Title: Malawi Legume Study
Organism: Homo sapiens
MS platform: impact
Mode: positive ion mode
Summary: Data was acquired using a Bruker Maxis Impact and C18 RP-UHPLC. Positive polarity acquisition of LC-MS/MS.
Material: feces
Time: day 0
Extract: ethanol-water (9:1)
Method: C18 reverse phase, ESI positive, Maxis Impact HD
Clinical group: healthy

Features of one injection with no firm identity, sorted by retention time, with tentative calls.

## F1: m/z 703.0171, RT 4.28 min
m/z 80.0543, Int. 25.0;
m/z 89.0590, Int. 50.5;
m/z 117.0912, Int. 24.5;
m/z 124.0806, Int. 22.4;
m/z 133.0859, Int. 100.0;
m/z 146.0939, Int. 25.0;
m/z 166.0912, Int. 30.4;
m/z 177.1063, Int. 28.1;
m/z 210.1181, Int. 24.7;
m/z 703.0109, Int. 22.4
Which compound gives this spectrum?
Small ions: 89.0590 C4H9O2+. No confident formula. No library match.

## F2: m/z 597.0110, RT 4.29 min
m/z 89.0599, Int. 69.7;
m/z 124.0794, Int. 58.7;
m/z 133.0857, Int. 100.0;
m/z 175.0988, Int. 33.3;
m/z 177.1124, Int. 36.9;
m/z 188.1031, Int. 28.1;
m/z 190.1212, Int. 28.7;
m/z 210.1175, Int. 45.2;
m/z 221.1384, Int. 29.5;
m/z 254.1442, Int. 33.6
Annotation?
Small ions: 89.0599 C4H9O2+. No confident formula. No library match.

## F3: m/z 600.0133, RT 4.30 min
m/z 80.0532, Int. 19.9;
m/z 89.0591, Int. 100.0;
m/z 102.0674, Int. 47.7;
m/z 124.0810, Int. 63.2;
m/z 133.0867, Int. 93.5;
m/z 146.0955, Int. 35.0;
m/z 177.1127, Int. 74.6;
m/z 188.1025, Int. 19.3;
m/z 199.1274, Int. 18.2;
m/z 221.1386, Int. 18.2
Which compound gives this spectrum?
Small ions: 133.0867 C6H13O3+, 89.0591 C4H9O2+. No confident formula. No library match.

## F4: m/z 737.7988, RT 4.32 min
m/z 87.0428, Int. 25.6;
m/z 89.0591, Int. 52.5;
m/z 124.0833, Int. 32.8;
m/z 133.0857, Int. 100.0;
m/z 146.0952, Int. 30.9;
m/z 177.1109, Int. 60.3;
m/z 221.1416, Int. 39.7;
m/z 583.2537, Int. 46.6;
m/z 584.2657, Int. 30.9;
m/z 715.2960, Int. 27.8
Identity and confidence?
Small ions: 89.0591 C4H9O2+, 87.0428 C4H7O2+. No confident formula. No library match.

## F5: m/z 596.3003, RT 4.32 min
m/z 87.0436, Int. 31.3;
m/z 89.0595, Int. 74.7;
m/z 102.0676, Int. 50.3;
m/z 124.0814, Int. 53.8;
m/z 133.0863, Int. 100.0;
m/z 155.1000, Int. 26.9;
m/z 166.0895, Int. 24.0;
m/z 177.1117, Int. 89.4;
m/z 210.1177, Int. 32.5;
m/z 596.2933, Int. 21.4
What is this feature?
Small ions: 89.0595 C4H9O2+, 87.0436 C4H7O2+. No confident formula. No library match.

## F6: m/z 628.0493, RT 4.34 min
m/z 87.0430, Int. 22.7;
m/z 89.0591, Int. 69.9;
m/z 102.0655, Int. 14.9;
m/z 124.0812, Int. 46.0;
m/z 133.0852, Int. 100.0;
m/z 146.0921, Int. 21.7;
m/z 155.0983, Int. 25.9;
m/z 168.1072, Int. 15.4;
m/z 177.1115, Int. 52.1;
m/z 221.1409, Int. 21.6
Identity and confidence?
Small ions: 102.0655 C3H8N3O+, 89.0591 C4H9O2+, 87.0430 C4H7O2+. No confident formula. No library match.

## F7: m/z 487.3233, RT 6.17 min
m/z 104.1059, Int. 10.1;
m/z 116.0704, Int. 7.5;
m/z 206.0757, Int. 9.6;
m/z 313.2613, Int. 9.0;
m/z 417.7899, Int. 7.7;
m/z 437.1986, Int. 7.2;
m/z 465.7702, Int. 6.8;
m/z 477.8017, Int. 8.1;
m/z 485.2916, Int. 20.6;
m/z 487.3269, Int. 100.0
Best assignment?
Small ions: 116.0704 C5H10NO2+, 104.1059 C5H14NO+. No confident formula. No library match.
